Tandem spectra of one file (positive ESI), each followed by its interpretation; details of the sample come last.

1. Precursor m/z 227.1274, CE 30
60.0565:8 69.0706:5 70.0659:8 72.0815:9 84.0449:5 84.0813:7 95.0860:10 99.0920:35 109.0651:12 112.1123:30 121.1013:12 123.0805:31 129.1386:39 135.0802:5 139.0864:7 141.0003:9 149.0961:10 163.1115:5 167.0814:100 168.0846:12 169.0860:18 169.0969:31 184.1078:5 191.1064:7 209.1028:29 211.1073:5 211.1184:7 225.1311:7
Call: Ion formula probably C12H19O4+. Some main peaks are unassigned, so the spectrum may be mixed. The spectrum may be mixed. Retention time: 17.8 min.

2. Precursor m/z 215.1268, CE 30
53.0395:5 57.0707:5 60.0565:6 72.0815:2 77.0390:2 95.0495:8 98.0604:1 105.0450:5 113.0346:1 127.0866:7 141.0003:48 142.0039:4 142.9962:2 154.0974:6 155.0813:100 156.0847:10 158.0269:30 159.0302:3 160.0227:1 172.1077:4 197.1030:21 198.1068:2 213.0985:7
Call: By mass alone: 154.0974 C7H12N3O+, 95.0495 C6H7O+. The spectrum may be mixed. Retention time: 17.8 min.

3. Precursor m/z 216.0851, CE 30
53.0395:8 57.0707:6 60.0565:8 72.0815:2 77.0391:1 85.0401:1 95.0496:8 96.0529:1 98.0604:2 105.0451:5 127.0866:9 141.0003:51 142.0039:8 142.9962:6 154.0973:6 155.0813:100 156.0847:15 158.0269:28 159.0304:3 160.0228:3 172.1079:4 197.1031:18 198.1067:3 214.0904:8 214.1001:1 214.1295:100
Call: By mass alone: 105.0451 C6H5N2+, 95.0496 C6H7O+. Retention time: 17.9 min.

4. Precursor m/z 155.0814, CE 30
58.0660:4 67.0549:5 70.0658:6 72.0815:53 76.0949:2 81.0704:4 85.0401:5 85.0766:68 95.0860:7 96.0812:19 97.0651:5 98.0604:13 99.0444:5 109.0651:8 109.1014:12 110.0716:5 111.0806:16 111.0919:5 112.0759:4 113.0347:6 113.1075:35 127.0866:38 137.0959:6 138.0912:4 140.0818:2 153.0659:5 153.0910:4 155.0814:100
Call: Ion C7H11N2O2+, likely [M+H]+ of C7H10N2O2; structure open. (p = 0.78). Retention time: 17.9 min.
Assigned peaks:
  155.0814 = precursor
  127.0866 = C6H11N2O+ loss of CO
  113.0347 = C4H5N2O2+ loss of C3H6
  112.0759 = C6H10NO+ loss of HNCO
  111.0919 = C6H11N2+ loss of CO2
  99.0444 = C5H7O2+ loss of C2H4N2
  98.0604 = C5H8NO+ loss of C2H3NO
  97.0651 = C6H9O+ loss of CH2N2O
  96.0812 = C6H10N+ loss of CHNO2
  85.0766 = C4H9N2+ loss of C3H2O2
  85.0401 = C3H5N2O+ loss of C4H6O
  81.0704 = C6H9+ loss of CH2N2O2
  72.0815 = C4H10N+ loss of C3HNO2
  70.0658 = C4H8N+ loss of C3H3NO2
  67.0549 = C5H7+ loss of C2H4N2O2
  58.0660 = C3H8N+ loss of C4H3NO2

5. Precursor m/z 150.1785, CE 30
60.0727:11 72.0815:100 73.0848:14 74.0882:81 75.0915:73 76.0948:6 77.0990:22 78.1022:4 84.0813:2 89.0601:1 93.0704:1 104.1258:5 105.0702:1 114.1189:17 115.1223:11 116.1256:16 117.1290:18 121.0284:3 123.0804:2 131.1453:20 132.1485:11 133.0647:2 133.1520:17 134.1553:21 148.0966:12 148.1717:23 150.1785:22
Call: Neutral losses: NH3 to 133.1520. Retention time: 18.0 min.

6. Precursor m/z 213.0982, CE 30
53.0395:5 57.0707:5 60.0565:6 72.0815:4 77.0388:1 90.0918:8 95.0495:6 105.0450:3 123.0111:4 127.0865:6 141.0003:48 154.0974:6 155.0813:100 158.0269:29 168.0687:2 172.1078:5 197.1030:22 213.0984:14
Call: Ion formula probably C7H18NO4S+. The selected precursor is its M+1 isotope peak. Retention time: 18.0 min.

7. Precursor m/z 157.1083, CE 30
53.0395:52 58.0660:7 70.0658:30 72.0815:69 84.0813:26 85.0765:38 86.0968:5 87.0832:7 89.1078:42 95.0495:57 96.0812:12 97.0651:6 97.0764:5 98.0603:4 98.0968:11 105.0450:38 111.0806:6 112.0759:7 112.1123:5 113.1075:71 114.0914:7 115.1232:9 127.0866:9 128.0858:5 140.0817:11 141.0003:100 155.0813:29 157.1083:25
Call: Ion formula probably C6H13N4O+. The call may need more than this one scan. The spectrum may be mixed. Retention time: 18.0 min.

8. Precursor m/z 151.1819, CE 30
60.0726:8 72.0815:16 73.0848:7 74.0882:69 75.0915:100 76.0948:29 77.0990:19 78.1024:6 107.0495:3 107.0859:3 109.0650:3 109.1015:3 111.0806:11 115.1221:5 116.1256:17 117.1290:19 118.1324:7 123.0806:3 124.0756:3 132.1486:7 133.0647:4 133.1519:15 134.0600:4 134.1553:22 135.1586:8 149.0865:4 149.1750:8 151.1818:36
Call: Neutral losses: NH3 to 134.1553. Retention time: 18.0 min.

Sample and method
Sample origin: Mus musculus gut microbiota
MS platform: Thermo Q Exactive Orbitrap
Study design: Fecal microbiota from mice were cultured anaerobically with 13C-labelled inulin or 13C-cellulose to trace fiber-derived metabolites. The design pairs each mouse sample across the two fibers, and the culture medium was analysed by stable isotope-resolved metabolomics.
Run details: dose: 4 g/L; material: culture medium of fecal microbiota; treatment: 13C-inulin; time: 24 h; method: HILIC positive mode
Dataset: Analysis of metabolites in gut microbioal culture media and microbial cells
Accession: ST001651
